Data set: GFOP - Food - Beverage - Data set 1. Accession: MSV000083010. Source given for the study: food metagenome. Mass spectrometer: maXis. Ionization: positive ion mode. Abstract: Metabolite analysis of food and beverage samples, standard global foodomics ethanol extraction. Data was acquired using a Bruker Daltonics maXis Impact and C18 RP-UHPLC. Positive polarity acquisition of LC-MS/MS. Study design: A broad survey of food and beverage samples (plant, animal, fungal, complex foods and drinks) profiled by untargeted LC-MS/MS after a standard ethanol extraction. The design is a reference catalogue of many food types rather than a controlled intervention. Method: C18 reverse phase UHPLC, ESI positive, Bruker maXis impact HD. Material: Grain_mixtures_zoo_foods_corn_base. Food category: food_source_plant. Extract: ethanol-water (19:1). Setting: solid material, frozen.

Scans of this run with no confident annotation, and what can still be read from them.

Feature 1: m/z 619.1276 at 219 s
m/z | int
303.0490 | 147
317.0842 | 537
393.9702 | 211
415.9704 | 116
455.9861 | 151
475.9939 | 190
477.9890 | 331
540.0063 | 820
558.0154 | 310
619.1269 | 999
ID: Reads as inorganic or metal-containing ion. Confidence 0.80.

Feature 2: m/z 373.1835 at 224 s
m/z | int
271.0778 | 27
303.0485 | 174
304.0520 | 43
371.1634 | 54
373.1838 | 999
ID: Tentative composition C16H30NaO8+. This ion alone may not settle the call.

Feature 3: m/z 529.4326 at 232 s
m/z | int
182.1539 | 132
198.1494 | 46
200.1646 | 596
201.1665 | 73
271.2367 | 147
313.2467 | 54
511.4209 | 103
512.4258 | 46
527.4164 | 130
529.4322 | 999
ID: Ranked ion formulas (unconfirmed): C28H57N4O5+ 0.69. If right, neutral C28H56N4O5, [M+H]+. Assuming C28H57N4O5+: fragments: 511.4209 C28H55N4O4+, 313.2467 C17H33N2O3+, 271.2367 C15H31N2O2+, 200.1646 C11H22NO2+, 198.1494 C11H20NO2+, 182.1539 C11H20NO+. Mass differences fit H2O to 511.4209.

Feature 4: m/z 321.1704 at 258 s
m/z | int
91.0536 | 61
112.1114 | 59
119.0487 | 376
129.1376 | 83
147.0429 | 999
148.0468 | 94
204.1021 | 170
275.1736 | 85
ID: Ranked ion formulas (unconfirmed): C19H21N4O+ 0.63. If right, neutral C19H20N4O, [M+H]+. Assuming C19H21N4O+: fragment formulas: 119.0487 C8H7O+, 112.1114 C7H14N+, 91.0536 C7H7+.

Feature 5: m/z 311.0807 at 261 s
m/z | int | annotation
92.0492 | 99 | C6H6N+ from *c1ccc(N)cc1
108.0440 | 345 | C6H6NO+
154.0611 | 107 | C6H8N3O2+ from *Nc1cc(OC)nc(OC)n1
155.0681 | 80 | 
156.0109 | 366 | C6H6NO2S+ from *S(=O)(=O)c1ccc(N)cc1
156.0763 | 999 | C6H10N3O2+ from *Nc1cc(OC)nc(OC)n1
184.1692 | 525 | 
218.0225 | 93 | C6H8N3O4S+ from *S(=O)(=O)Nc1cc(OC)nc(OC)n1
245.1025 | 123 | C12H13N4O2+ (loss of H2O2S)
311.0802 | 211 | C12H15N4O4S+ (precursor)
ID: [M+H]+ of C12H14N4O4S, probably Sulfadimethoxine, COc1cc(NS(=O)(=O)c2ccc(N)cc2)nc(OC)n1. Likely class: Benzene and substituted derivatives. Confidence 0.76.
Candidates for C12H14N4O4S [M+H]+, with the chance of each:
- 0.76 Sulfadimethoxine, COc1cc(NS(=O)(=O)c2ccc(N)cc2)nc(OC)n1
- 0.09 sulphamoprine, COc1cc(OC)nc(NS(=O)(=O)c2ccc(N)cc2)n1
- 0.05 Sulfadoxine, COc1ncnc(NS(=O)(=O)c2ccc(N)cc2)c1OC
- 0.10 not listed

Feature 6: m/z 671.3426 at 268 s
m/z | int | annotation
147.0467 | 151 | 
177.0546 | 999 | C10H9O3+
204.1008 | 140 | C12H14NO2+
275.1750 | 257 | C16H23N2O2+
305.1848 | 256 | C17H25N2O3+
333.0605 | 862 | C17H9N4O4+
334.0632 | 227 | 
495.2924 | 139 | 
525.3091 | 465 | C34H41N2O3+
671.3402 | 482 | C38H47N4O7+ (precursor)
ID: Tentative composition C38H47N4O7+. Confidence 0.53.

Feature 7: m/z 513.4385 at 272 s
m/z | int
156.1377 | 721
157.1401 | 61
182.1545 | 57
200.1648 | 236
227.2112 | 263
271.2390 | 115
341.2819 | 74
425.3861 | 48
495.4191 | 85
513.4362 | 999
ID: Ranked ion formulas (unconfirmed): C28H57N4O4+ 0.22.

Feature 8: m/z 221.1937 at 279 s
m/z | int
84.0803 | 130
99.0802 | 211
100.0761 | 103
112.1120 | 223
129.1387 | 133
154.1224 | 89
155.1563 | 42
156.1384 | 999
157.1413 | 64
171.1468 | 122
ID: No annotation.

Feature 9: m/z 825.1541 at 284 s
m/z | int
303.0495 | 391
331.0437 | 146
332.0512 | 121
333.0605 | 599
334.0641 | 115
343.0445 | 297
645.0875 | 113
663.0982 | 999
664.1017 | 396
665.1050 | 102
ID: Mass differences fit C6H10O5 to 663.0982, C6H12O6 to 645.0875.

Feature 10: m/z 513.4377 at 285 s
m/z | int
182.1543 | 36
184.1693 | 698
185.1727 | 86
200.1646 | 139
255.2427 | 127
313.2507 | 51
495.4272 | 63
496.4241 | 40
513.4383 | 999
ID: Ranked ion formulas (unconfirmed): C28H57N4O4+ 0.82. If right, neutral C28H56N4O4, [M+H]+. Assuming C28H57N4O4+: fragments: 495.4272 C28H55N4O3+, 255.2427 C15H31N2O+, 200.1646 C11H22NO2+, 184.1693 C11H22NO+, 182.1543 C11H20NO+.

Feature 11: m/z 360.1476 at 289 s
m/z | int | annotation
76.0226 | 91 | 
85.0641 | 92 | C5H9O+
127.0562 | 73 | 
144.0107 | 433 | C5H6NO2S+
148.0051 | 121 | C4H6NO3S+
153.1276 | 55 | C10H17O+
162.0217 | 999 | C5H8NO3S+
163.0252 | 59 | 
190.0165 | 320 | C6H8NO4S+
208.0279 | 268 | C6H10NO5S+
ID: Tentative composition C16H26NO6S+. Likely class: Carboxylic acids and derivatives. Confidence 0.61.

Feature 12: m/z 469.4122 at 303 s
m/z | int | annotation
112.1119 | 45 | C7H14N+
155.1532 | 42 | C9H19N2+
156.1379 | 999 | C9H18NO+
157.1418 | 121 | 
227.2101 | 374 | 
228.2136 | 50 | 
297.2514 | 43 | 
469.4124 | 553 | C26H53N4O3+ (precursor)
ID: C26H53N4O3+; most likely C26H52N4O3 as [M+H]+. No structure assigned. This scan alone may not settle the call. Confidence 0.87.

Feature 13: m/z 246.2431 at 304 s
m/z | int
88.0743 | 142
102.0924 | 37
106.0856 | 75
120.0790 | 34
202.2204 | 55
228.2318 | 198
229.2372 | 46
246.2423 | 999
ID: Composition C14H32NO2+; not identified further. This scan alone may not settle the call.

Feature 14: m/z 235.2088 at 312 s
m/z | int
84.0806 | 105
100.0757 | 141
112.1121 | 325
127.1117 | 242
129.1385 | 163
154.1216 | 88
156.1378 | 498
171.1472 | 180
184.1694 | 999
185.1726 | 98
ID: Unknown.

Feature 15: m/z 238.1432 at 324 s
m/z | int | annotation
109.0632 | 68 | 
119.0841 | 56 | 
136.1115 | 217 | C9H14N+
137.0953 | 105 | C9H13O+
148.0754 | 85 | C9H10NO+ (loss of C4H10O2)
150.1267 | 78 | C10H16N+ (loss of C3H4O3)
178.1223 | 999 | C11H16NO+ (loss of C2H4O2)
179.1256 | 82 | 
238.1452 | 87 | C13H20NO3+ (precursor)
ID: C13H20NO3+; most likely C13H19NO3 as [M+H]+. No structure assigned. Confidence 0.86.
